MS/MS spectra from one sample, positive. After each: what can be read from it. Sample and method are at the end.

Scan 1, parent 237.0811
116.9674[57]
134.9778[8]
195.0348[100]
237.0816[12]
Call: Likely calcium adduct ion: CaC8H21O3S+. RT = 2554 s

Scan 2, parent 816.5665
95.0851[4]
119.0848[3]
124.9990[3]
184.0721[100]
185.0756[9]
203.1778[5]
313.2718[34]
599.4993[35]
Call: Probably PS 38:2, C44H82NO10P, as [M+H]+. A better scan would help confirm this. RT = 2575 s.
Fragment ions: m/z 95.0851 C7H11+; m/z 184.0721 C5H15NO4P+; m/z 203.1778 C15H23+; m/z 313.2718 C19H37O3+; m/z 599.4993 C39H67O4+

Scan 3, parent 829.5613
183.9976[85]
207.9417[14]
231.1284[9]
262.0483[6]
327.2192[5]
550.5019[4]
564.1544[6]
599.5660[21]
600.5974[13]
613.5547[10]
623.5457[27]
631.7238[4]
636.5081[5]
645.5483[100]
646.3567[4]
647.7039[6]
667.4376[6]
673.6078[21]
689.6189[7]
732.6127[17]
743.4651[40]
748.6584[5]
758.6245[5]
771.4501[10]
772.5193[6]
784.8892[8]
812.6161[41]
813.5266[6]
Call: Ion formula probably C44H82N2O10P+. A better scan would help confirm this. RT = 2577 s

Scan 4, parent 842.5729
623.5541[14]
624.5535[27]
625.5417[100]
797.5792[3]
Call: Ion formula probably C46H83NO10P+. What was isolated is the M+2 isotope of that ion. RT = 2559 s

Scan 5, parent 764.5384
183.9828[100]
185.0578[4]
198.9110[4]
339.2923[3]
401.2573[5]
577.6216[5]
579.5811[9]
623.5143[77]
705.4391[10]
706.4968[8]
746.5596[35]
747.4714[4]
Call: Ion formula probably C40H79NO10P+. Much of the strong signal is not assigned to this ion. RT = 2570 s

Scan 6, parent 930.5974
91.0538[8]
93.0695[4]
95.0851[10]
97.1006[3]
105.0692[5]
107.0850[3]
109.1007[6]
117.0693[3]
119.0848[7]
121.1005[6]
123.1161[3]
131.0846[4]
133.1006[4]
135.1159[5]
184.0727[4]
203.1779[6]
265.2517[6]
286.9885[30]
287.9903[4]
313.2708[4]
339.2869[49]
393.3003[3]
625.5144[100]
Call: A weak lead: PI 40:5, C49H85O13P, [M+NH4]+. RT = 2562 s.
Fragment ions: m/z 91.0538 C7H7+; m/z 93.0695 C7H9+; m/z 95.0851 C7H11+; m/z 105.0692 C8H9+; m/z 109.1007 C8H13+; m/z 119.0848 C9H11+; m/z 121.1005 C9H13+; m/z 131.0846 C10H11+; m/z 135.1159 C10H15+; m/z 184.0727 C5H15NO4P+; m/z 203.1779 C15H23+; m/z 265.2517 C18H33O+; m/z 339.2869 C21H39O3+

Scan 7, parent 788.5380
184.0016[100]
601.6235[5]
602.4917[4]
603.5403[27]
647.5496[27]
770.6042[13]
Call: Likely formula C42H78NO10P ([M+H]+, ion C42H79NO10P+). Likely class: Glycerophospholipids. RT = 2571 s.
Fragment ions: m/z 602.4917 C41H64NO2+; m/z 647.5496 C41H76O3P+

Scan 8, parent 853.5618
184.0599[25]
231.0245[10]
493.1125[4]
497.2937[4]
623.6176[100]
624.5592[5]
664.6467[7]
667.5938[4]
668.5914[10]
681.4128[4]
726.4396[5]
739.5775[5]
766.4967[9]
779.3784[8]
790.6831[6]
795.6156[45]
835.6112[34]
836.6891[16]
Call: Ion formula probably C46H82N2O10P+. This ion alone may not settle the call. RT = 2558 s

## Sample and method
Species: Mus musculus
Run details: material: lung; method: LC-MS/MS lipidomics, HSS T3 column, Velos Orbitrap, positive mode; strain: C57BL/6J
Study: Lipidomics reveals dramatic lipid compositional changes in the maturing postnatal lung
